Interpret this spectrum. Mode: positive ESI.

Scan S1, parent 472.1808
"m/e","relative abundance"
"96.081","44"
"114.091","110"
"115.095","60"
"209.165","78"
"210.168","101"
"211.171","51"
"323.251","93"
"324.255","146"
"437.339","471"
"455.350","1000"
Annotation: The ion is C21H30NO11+. This scan alone may not settle the call. Some main peaks are unassigned, so the spectrum may be mixed. Observed at 4.4 min.

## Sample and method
Source given for the study: environmental samples
Mass spectrometer: Q Exactive
Study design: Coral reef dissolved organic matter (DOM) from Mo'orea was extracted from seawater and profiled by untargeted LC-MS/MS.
Material: seawater DOM (PPL extract)
Method: Q Exactive LC-MS/MS, PPL extract
Setting: coral reef, Mo'orea
Dataset: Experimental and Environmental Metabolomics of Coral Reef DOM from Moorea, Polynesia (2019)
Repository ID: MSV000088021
